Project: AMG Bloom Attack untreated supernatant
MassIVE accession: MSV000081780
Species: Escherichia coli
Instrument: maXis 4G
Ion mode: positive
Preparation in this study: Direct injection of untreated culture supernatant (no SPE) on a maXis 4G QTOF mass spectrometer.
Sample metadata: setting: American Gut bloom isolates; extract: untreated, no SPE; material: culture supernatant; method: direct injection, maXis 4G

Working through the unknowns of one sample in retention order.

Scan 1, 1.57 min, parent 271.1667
84.0813:15[C5H10N+] 86.0982:20 105.0729:5 110.0719:6 112.0755:71[C6H10NO+] 113.0769:5 128.1075:9[C7H14NO+] 129.1004:7 157.1079:5 174.1142:18[C11H14N2+•] 175.1163:8 185.1606:6 253.1599:5 271.1655:100[precursor]
Interpretation: Likely formula C13H22N2O4 ([M+H]+, ion C13H23N2O4+). Class: Carboxylic acids and derivatives. Confidence 0.84.

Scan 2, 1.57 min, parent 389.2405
86.0966:44[C5H12N+] 120.0818:10[C8H10N+] 126.0897:14 129.1031:19[C6H13N2O+] 131.0817:13[C5H11N2O2+] 143.1188:14[C7H15N2O+] 154.0826:13[C3H12N3O4+] 157.0981:17[C7H13N2O2+] 171.1123:31[C8H15N2O2+] 195.1510:12 219.1335:22[C9H19N2O4+] 225.1651:12 229.1551:100[C11H21N2O3+] 270.1826:24
Interpretation: Likely formula C17H32N4O6 ([M+H]+, ion C17H33N4O6+). Confidence 0.74.

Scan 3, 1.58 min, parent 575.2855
86.0971:24[C5H12N+] 120.0821:27 199.1087:14[C9H15N2O3+] 217.0811:14[C8H13N2O5+] 217.1323:22 226.1198:17[C10H16N3O3+] 227.1051:19[C11H11N6+] 245.1294:23[C14H17N2O2+] 314.1693:14 331.1657:21[C18H23N2O4+] 340.1952:17 428.2149:25[C18H30N5O7+] 573.2935:34 575.2866:100[precursor]
Interpretation: Ion formula C27H39N6O8+; adduct and structure open. This scan alone may not settle the call. Confidence 0.94.

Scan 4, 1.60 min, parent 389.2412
86.0972:43[C5H12N+] 120.0660:12[C4H10NO3+] 129.1046:14 157.0994:26 171.1154:42 195.1546:11 217.1225:12[C14H17O2+] 219.1354:39[C9H19N2O4+] 225.1600:12[C12H21N2O2+] 229.1572:100[C14H19N3+•] 230.1629:15 270.1852:32[C16H22N4+•] 276.1570:19 389.2401:17[precursor]
Interpretation: Likely formula C17H32N4O6 ([M+H]+, ion C17H33N4O6+). Confidence 0.75.

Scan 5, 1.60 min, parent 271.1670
84.0807:26[C5H10N+] 86.0972:8[C5H12N+] 110.0726:7 112.0762:100[C6H10NO+] 113.0797:15 129.1018:7[C6H13N2O+] 138.0791:6 147.1249:6 159.0939:10 174.1140:21 175.1121:7[C12H15O+ loss of CH8N2O3] 225.1632:14 236.0954:7 271.1674:91[precursor]
Interpretation: Likely formula C13H22N2O4 ([M+H]+, ion C13H23N2O4+). Class: Carboxylic acids and derivatives. This scan alone may not settle the call. Confidence 0.87.

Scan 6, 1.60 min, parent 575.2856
86.0968:17[C5H12N+] 110.0714:15[C5H8N3+] 120.0804:14[C8H10N+] 129.1037:15 199.1101:18[C12H13N3+•] 217.1334:14[C13H17N2O+] 227.1095:15 245.1309:41 261.1231:16[C14H17N2O3+] 314.1747:27[C19H24NO3+] 331.1620:34[C13H23N4O6+] 428.2160:33 573.2938:29 575.2862:100[precursor]
Interpretation: Ion formula C27H39N6O8+; adduct and structure open. This scan alone may not settle the call. Confidence 0.96.

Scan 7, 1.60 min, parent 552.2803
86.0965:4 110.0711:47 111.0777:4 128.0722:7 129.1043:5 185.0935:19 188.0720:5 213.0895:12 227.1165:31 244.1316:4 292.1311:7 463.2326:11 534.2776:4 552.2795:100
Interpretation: Low-mass fragments fit 86.0965 C5H12N+.

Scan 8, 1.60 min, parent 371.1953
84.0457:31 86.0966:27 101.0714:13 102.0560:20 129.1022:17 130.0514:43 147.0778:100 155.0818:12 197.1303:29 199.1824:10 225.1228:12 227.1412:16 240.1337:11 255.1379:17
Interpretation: Likely formula C16H26N4O6 ([M+H]+, ion C16H27N4O6+).
